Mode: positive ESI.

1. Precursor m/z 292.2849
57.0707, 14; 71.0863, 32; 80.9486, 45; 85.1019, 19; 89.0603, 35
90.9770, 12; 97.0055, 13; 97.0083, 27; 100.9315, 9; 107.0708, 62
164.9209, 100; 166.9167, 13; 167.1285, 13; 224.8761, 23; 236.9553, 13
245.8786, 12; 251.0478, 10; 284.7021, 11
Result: Best ion formula, uncertain: C16H38NO3+. The call may need more than this one scan. Much of the strong signal is not assigned to this ion. Retention time: 301 s. Collision energy 27.5.

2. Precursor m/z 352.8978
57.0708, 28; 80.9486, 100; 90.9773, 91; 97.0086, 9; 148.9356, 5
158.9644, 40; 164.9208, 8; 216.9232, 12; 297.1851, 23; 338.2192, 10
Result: Likely inorganic or metal-containing ion. (p = 0.80). Retention time: 294 s. Collision energy 27.5.

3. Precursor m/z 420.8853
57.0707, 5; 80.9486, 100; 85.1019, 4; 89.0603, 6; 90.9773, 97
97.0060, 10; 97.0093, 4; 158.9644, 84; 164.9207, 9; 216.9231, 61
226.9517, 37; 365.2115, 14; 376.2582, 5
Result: Likely inorganic or metal-containing ion. (p = 0.80). Retention time: 315 s. Collision energy 27.5.

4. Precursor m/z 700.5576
57.0708, 26 = C4H9+; 71.0864, 31 = C5H11+; 73.0656, 7 = C4H9O+; 85.1018, 19 = C6H13+; 87.0446, 11 = C4H7O2+
89.0604, 100 = C4H9O2+; 91.0758, 7 = C4H11O2+; 97.0079, 15; 97.1017, 15 = C7H13+; 117.0914, 10 = C6H13O2+
133.0862, 75 = C6H13O3+; 149.1175, 12 = C7H17O3+; 177.1125, 11 = C8H17O4+; 184.0737, 7; 226.9517, 8
227.2009, 12 = C14H27O2+; 232.9080, 9; 300.8962, 8
Result: Tentatively CCCCCCCCCCCCCCCCOCCOCCOCCOCCOCCOCCOCCOCCOCCOCCO or a related isomer (C36H74O11, [M+NH4]+). Class: Organooxygen compounds. (p = 0.52). Retention time: 308 s. Collision energy 27.5.
Possible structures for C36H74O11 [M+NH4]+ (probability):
40% CCCCCCCCCCCCCCCCOCCOCCOCCOCCOCCOCCOCCOCCOCCOCCO
60% not listed

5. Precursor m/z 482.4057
71.0862, 5 = C5H11+; 80.9484, 9; 85.1018, 5 = C6H13+; 89.0604, 100; 97.0070, 26
128.0986, 5; 133.0863, 92; 149.1176, 12 = C7H17O3+; 158.9640, 4; 177.1127, 31
220.9350, 8; 223.8227, 7; 239.1493, 7 = C10H23O6+; 278.8922, 7; 283.1755, 33 = C12H27O7+ (loss of C13H29N)
288.9222, 7; 306.8525, 6; 414.2727, 5
Result: Ion C25H56NO7+, likely [M+NH4]+ of C25H52O7; structure open. Class: Organooxygen compounds. (p = 0.87). Retention time: 314 s. Collision energy 27.5.
Possible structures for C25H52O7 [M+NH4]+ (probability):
27% CCCCCCCCCCCCCOCCOCCOCCOCCOCCOCCO
8% CCCCCCCCCCCC(C)OCCOCCOCCOCCOCCOCCO (in silico)
65% not listed

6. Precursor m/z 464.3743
57.0708, 4 = C4H9+; 71.0862, 4 = C5H11+; 74.0972, 100; 90.9774, 5; 97.0068, 17
102.1283, 6; 222.8796, 4
Result: Composition C28H50NO4+; not identified further. This scan alone may not settle the call. (p = 0.90). Retention time: 306 s. Collision energy 27.5.

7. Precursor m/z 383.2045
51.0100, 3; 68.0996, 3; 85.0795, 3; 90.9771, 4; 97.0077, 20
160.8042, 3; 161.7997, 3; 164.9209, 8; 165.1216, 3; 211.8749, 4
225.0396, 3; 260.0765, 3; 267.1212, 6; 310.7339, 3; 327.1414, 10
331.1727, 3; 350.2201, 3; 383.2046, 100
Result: Composition C18H32NaO7+; not identified further. This scan alone may not settle the call. Retention time: 311 s. Collision energy 27.5.

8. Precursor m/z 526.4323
57.0709, 8 = C4H9+; 65.9040, 63; 80.9485, 5; 89.0604, 100; 90.9773, 6
97.0054, 9; 97.0089, 13; 107.0708, 5 = C4H11O3+; 128.9539, 23; 133.0863, 94
144.0339, 5; 149.1179, 10 = C7H17O3+; 177.1127, 22; 239.1491, 7 = C10H23O6+; 290.1953, 5
327.2018, 17 = C14H31O8+ (loss of C13H29N); 328.8207, 5; 410.3682, 5
Result: Ion C27H60NO8+, likely [M+NH4]+ of C27H56O8; structure open. (p = 0.88). Retention time: 306 s. Collision energy 27.5.
Possible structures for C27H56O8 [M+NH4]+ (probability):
27% CCCCCCCCCCCCCOCCOCCOCCOCCOCCOCCOCCO
7% CC(C)CCCCCCCCCCOCCOCCOCCOCCOCCOCCOCCO
4% CCCCCCCCCCCC(C)OCCOCCOCCOCCOCCOCCOCCO (in silico)
62% not listed

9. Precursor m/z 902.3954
66.0202, 56; 66.0221, 12; 90.9772, 14; 91.0549, 13 = C7H7+; 97.0058, 10 = CH6O3P+
97.0089, 11; 119.0860, 100 = C9H11+; 226.9520, 11 = C4H5O7P2+; 232.9082, 11; 300.8959, 14
368.8843, 14; 426.8424, 13; 649.2151, 36 = C42H34O5P+; 689.2447, 45 = C38H43O8P2+; 729.2746, 12 = C41H47O8P2+ (loss of C12H15N)
767.2894, 46; 807.3220, 34 = C47H53O8P2+ (loss of C6H9N); 885.3696, 31 = C53H59O8P2+ (loss of NH3)
Result: Best ion formula, uncertain: C53H62NO8P2+. (p = 0.58). Retention time: 300 s. Collision energy 27.5.
Possible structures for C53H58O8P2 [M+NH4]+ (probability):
46% CC(C)(c1ccccc1)c1ccc(OP2(=O)OCC3(CO2)COP(=O)(Oc2ccc(C(C)(C)c4ccccc4)cc2C(C)(C)c2ccccc2)OC3)c(C(C)(C)c2ccccc2)c1
54% not listed

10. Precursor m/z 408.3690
57.0707, 13 = C4H9+; 71.0862, 9 = C5H11+; 81.0193, 33 = CH5O4+; 89.0603, 100; 90.9772, 14
94.0270, 11; 97.0083, 21; 107.0707, 12 = C4H11O3+; 133.0863, 54; 149.0238, 16
149.1176, 18 = C7H17O3+; 151.0966, 12 = C6H15O4+; 164.9208, 17; 177.1125, 14; 195.1232, 96 = C8H19O5+
250.1783, 22; 251.0470, 83; 311.1040, 16
Result: Best ion formula, uncertain: C22H50NO5+. (p = 0.64) The spectrum may be mixed. Retention time: 311 s. Collision energy 27.5.
Possible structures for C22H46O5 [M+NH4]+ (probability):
39% 2-[2-[2-(2-tetradecoxyethoxy)ethoxy]ethoxy]ethanol, CCCCCCCCCCCCCCOCCOCCOCCOCCO
3% CCCCCCCCCCCCC(C)OCCOCCOCCOCCO (in silico)
58% not listed

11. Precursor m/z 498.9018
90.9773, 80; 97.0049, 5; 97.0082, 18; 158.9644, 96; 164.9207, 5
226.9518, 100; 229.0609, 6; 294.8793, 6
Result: Probably not a sample metabolite as such: salt cluster ion, C7H3O10F6Na6+. (p = 0.96). Retention time: 310 s. Collision energy 27.5.

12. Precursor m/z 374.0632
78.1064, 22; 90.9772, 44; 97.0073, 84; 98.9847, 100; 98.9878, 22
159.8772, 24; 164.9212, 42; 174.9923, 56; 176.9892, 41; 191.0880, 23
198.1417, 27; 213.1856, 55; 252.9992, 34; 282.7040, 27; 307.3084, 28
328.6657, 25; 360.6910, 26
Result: Likely inorganic or metal-containing ion. This scan alone may not settle the call. (p = 0.78). Retention time: 297 s. Collision energy 27.5.

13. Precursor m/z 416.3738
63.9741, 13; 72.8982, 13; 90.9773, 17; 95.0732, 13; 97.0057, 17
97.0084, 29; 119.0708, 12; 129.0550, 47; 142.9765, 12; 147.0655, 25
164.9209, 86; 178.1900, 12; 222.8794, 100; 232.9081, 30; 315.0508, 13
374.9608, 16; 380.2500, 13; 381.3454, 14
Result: Best ion formula, uncertain: C24H50NO4+. This scan alone may not settle the call. Much of the strong signal is not assigned to this ion. Retention time: 312 s. Collision energy 27.5.

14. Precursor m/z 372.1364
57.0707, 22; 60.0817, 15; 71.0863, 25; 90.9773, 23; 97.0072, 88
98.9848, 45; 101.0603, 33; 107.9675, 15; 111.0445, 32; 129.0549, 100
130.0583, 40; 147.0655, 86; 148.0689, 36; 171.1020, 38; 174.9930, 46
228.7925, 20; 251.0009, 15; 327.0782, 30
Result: Small ions: 171.1020 C9H15O3+, 147.0655 C6H11O4+, 129.0549 C6H9O3+, 111.0445 C6H7O2+, 101.0603 C5H9O2+. The spectrum may be mixed. Retention time: 300 s. Collision energy 27.5.

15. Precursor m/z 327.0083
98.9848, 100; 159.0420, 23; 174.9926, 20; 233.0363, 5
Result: Best ion formula, uncertain: C9H19Cl3O4P+. Retention time: 299 s. Collision energy 27.5.

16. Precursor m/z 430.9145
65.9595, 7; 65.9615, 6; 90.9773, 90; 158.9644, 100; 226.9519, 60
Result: Probably not a sample metabolite as such: salt cluster ion, C6H6O12Na7+. (p = 0.84). Retention time: 305 s. Collision energy 27.5.

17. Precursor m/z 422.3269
57.0708, 20 = C4H9+; 71.0864, 25 = C5H11+; 80.9485, 14; 82.9457, 38; 89.0604, 11
90.9773, 44; 97.0063, 21; 127.1121, 10 = C8H15O+; 149.0237, 100 = C8H5O3+; 158.9644, 32
164.9207, 6; 167.0346, 32 = C8H7O4+; 191.0708, 13 = C11H11O3+; 195.1233, 12; 209.0808, 21 = C11H13O4+
218.9200, 31; 226.9519, 14; 306.8519, 18
Result: Ion C25H44NO4+, likely [M+NH4]+ of C25H40O4; structure open. Class: Benzene and substituted derivatives. (p = 0.71). Retention time: 303 s. Collision energy 27.5.
Possible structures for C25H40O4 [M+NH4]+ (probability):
4% 3-O-nonyl 1-O-octyl benzene-1,3-dicarboxylate, CCCCCCCCCOC(=O)c1cccc(C(=O)OCCCCCCCC)c1
4% 1-O-propyl 3-O-tetradecyl benzene-1,3-dicarboxylate, CCCCCCCCCCCCCCOC(=O)c1cccc(C(=O)OCCC)c1
4% 1-O-propyl 4-O-tetradecyl benzene-1,4-dicarboxylate, CCCCCCCCCCCCCCOC(=O)c1ccc(C(=O)OCCC)cc1
88% not listed

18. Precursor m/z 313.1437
91.0549, 100 = C7H7+; 149.0236, 29 = C8H5O3+ (loss of C11H16O); 159.0209, 8; 191.0706, 4 = C11H11O3+ (loss of C8H10O); 209.0813, 6 = C11H13O4+ (loss of C8H8)
215.0834, 7
Result: [M+H]+ of C19H20O4; probably Benzyl butyl phthalate, CCCCOC(=O)c1ccccc1C(=O)OCc1ccccc1 or a near isomer. Class: Benzene and substituted derivatives. (p = 0.83). Retention time: 304 s. Collision energy 27.5.
Possible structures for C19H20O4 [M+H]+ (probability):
83% Benzyl butyl phthalate, CCCCOC(=O)c1ccccc1C(=O)OCc1ccccc1
17% not listed

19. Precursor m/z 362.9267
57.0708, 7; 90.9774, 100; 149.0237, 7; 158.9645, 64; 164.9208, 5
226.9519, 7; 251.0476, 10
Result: Probably not a sample metabolite as such: salt cluster ion, C5H5O10Na6+. (p = 0.94). Retention time: 302 s. Collision energy 27.5.

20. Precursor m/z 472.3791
57.0707, 26 = C4H9+; 65.9597, 31; 65.9617, 57; 80.9484, 6; 90.9771, 7
97.0085, 22; 110.0416, 7; 145.8507, 7; 164.9207, 10; 171.1247, 6
200.9525, 8; 203.0707, 100 = C12H11O3+; 210.9890, 6; 259.1333, 27 = C16H19O3+; 311.9221, 7
315.1955, 9 = C20H27O3+ (loss of C10H23N); 351.1877, 6; 367.6548, 8
Result: Best ion formula, uncertain: C30H50NO3+. This scan alone may not settle the call. (p = 0.89). Retention time: 296 s. Collision energy 27.5.

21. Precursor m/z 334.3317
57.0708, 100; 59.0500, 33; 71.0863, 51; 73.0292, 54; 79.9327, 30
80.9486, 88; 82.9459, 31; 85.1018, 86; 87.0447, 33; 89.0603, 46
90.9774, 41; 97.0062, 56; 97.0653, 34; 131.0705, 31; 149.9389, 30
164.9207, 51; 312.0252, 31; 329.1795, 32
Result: Composition C19H44NO3+; not identified further. Another ion of the same compound would help confirm this. Much of the strong signal is not assigned to this ion. Retention time: 311 s. Collision energy 27.5.

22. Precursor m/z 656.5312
57.0707, 28 = C4H9+; 69.0707, 11 = C5H9+; 71.0863, 24 = C5H11+; 73.0656, 15 = C4H9O+; 83.0863, 13 = C6H11+
85.1019, 33 = C6H13+; 87.0447, 9 = C4H7O2+; 89.0603, 100; 97.0056, 13; 97.0086, 16
107.0708, 10 = C4H11O3+; 133.0863, 70; 149.1175, 17 = C7H17O3+; 174.8169, 7; 177.1126, 19
232.9078, 8; 280.7637, 8; 607.1619, 8
Result: Tentatively CCCCCCCCCCCCCCCCOCCOCCOCCOCCOCCOCCOCCOCCOCCO or a related isomer (C34H70O10, [M+NH4]+). Class: Organooxygen compounds. (p = 0.68). Retention time: 314 s. Collision energy 27.5.
Possible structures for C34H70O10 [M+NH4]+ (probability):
68% CCCCCCCCCCCCCCCCOCCOCCOCCOCCOCCOCCOCCOCCOCCO
32% not listed

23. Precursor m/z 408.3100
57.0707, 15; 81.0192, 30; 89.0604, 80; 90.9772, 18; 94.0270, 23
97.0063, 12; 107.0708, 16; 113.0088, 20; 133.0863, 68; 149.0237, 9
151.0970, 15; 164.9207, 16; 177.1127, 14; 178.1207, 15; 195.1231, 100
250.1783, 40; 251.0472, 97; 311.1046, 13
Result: Small ions: 151.0970 C6H15O4+, 133.0863 C6H13O3+, 107.0708 C4H11O3+, 89.0604 C4H9O2+. The spectrum may be mixed. Retention time: 306 s. Collision energy 27.5.

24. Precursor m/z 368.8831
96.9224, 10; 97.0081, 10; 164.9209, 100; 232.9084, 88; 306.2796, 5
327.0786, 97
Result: Likely inorganic or metal-containing ion. (p = 0.80) The spectrum may be mixed. Retention time: 301 s. Collision energy 27.5.

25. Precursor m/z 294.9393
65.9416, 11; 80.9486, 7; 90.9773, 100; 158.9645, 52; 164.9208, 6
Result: Likely inorganic or metal-containing ion. (p = 0.80). Retention time: 302 s. Collision energy 27.5.

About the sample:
Organism: Homo sapiens
MS platform: Thermo Q Exactive Orbitrap
Study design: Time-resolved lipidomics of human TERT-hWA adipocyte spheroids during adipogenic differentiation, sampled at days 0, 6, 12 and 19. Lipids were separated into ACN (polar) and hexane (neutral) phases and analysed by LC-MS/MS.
Treatment: adipogenic differentiation cocktail
Time: day 6
Material: Adipocyte spheroids
Strain: TERT-hWA
Extract: ACN phase
Method: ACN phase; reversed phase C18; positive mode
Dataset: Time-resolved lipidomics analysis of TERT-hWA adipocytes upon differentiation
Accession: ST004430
